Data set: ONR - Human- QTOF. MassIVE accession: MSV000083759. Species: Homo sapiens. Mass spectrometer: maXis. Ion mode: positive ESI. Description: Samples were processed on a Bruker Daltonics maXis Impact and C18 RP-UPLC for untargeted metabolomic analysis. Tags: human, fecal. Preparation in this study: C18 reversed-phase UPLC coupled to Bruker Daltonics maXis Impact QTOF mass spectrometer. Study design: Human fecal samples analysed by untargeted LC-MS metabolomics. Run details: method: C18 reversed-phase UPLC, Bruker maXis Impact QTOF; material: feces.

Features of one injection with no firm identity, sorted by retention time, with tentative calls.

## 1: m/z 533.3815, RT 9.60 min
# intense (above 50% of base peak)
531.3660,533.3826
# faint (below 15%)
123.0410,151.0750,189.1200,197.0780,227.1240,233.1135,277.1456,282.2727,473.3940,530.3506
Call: Ion formula probably C30H54NaO6+. This scan alone may not settle the call.

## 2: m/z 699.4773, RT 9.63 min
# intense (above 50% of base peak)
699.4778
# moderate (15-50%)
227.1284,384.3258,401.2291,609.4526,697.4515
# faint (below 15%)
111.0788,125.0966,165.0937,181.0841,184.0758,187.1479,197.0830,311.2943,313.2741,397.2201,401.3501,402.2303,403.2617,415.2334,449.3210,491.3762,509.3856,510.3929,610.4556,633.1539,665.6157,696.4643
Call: Ion formula probably C40H68NaO8+. This scan alone may not settle the call.
Peaks:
111.0788 = C5H12NaO+
125.0966 = C8H13O+
165.0937 = C10H13O2+
181.0841 = C8H14NaO3+
197.0830 = C10H13O4+
311.2943 = C20H39O2+
313.2741 = C19H37O3+
397.2201 = C19H34NaO7+
401.2291 = C22H34NaO5+
699.4778 = C40H68NaO8+ (precursor)

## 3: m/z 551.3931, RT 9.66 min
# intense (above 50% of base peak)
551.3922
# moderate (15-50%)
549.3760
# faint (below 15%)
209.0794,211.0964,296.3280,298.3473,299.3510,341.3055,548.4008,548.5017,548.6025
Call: Ion formula probably C30H56NaO7+.

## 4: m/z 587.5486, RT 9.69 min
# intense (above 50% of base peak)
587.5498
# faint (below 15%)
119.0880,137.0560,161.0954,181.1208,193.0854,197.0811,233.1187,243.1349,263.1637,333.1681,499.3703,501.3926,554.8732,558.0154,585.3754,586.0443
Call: Ion formula probably C36H72N2NaO2+. This ion alone may not settle the call.

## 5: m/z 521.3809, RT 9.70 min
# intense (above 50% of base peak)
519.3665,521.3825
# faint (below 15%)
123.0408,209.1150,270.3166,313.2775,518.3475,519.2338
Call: Ion formula probably C29H54NaO6+. This scan alone may not settle the call.

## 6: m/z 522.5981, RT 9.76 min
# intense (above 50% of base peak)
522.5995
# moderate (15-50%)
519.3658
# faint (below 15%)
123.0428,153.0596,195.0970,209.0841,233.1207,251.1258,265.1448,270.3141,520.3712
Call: Ion formula probably C36H76N+. This scan alone may not settle the call.

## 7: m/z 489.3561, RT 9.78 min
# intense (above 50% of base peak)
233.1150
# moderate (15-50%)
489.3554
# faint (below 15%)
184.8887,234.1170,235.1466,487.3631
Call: Ion C28H50NaO5+, likely [M+Na]+ of C28H50O5; structure open. This scan alone may not settle the call.
Peaks:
233.1150 = C12H18NaO3+
489.3554 = C28H50NaO5+ (precursor)

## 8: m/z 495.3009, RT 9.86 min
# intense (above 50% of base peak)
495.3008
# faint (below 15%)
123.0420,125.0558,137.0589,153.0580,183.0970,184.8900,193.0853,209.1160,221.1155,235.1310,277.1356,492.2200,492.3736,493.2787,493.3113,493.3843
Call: Composition C29H45NaO3P+; not identified further. This ion alone may not settle the call.
